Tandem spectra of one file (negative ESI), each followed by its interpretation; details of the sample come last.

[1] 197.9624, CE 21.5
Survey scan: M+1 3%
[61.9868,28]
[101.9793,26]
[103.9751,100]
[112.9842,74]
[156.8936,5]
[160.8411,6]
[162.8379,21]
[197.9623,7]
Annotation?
Reads as inorganic or metal-containing ion. Confidence 0.80. RT = 2056 s

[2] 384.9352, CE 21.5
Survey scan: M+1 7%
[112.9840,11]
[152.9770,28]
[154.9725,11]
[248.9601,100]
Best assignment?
Reads as inorganic or metal-containing ion. Confidence 0.80. RT = 2045 s

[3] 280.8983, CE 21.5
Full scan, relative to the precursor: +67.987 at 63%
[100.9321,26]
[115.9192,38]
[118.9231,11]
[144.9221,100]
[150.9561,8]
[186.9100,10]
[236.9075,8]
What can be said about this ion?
Reads as inorganic or metal-containing ion. Confidence 0.80. RT = 2045 s

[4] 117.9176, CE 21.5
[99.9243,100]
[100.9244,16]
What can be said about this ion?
Reads as inorganic or metal-containing ion. This scan alone may not settle the call. Confidence 0.78. The spectrum may be mixed. RT = 2050 s

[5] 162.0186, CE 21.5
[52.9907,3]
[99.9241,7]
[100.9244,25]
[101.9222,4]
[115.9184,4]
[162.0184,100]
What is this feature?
Reads as inorganic or metal-containing ion. Confidence 0.65. RT = 2048 s

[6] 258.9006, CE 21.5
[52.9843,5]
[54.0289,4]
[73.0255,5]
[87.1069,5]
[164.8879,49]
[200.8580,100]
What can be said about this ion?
Reads as inorganic or metal-containing ion. Confidence 0.65. RT = 2054 s

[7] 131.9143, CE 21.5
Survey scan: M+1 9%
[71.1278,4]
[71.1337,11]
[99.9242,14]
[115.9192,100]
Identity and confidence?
Reads as inorganic or metal-containing ion. This scan alone may not settle the call. Confidence 0.78. RT = 2047 s

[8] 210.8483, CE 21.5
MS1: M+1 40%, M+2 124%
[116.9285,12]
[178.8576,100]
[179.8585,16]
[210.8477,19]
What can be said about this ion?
Reads as inorganic or metal-containing ion. Confidence 0.80. RT = 2056 s

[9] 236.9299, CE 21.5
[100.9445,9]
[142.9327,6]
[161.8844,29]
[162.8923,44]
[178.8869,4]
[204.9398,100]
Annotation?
Reads as inorganic or metal-containing ion. Confidence 0.80. RT = 2053 s

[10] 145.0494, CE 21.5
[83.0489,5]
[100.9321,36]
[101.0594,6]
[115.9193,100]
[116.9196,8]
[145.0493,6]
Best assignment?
Reads as inorganic or metal-containing ion. Confidence 0.80. The spectrum may be mixed. RT = 2046 s

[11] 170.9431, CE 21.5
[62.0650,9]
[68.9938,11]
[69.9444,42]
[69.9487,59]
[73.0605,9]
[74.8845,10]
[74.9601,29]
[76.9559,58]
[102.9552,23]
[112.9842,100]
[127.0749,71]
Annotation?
Reads as inorganic or metal-containing ion. Confidence 0.80. The spectrum may be mixed. RT = 2054 s

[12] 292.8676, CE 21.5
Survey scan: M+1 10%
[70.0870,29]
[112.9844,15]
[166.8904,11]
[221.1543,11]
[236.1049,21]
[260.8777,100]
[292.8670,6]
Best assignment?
Reads as inorganic or metal-containing ion. Confidence 0.80. RT = 2049 s

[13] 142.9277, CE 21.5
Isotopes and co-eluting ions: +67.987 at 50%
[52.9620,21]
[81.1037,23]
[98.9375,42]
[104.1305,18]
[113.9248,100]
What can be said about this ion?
Reads as inorganic or metal-containing ion. Confidence 0.65. RT = 2052 s

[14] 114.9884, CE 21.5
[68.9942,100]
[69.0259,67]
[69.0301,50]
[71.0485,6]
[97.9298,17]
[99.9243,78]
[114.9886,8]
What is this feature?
Reads as inorganic or metal-containing ion. This scan alone may not settle the call. Confidence 0.78. The spectrum may be mixed. RT = 2055 s

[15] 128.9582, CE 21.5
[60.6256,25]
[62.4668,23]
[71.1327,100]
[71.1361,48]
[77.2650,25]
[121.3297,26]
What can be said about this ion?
Reads as inorganic or metal-containing ion. This scan alone may not settle the call. Confidence 0.78. The spectrum may be mixed. RT = 2050 s

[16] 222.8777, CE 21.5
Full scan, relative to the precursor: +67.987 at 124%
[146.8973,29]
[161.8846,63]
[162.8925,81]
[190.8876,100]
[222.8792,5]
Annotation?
Reads as inorganic or metal-containing ion. Confidence 0.80. RT = 2045 s

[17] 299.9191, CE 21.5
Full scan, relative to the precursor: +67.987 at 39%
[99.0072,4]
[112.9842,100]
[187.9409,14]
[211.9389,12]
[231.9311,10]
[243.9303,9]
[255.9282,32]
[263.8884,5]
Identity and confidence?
Reads as inorganic or metal-containing ion. Confidence 0.80. RT = 2052 s

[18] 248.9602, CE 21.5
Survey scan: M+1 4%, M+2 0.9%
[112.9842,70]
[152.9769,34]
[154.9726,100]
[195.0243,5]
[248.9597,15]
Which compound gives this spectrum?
Reads as inorganic or metal-containing ion. Confidence 0.80. RT = 2055 s

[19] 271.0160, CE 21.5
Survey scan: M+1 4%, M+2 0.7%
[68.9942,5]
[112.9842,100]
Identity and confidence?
Reads as inorganic or metal-containing ion. Confidence 0.80. RT = 2051 s

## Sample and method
Organism: Solanum lycopersicum
Mass spectrometer: Thermo Q Exactive Plus Orbitrap
Study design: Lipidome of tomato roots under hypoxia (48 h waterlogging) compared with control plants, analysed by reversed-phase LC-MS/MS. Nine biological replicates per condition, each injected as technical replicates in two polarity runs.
Sample metadata: extract: isopropanol/chloroform/methanol lipid extraction; method: C30 reversed phase, negative mode; treatment: hypoxia (48 h waterlogging); strain: Moneymaker; material: roots
Dataset: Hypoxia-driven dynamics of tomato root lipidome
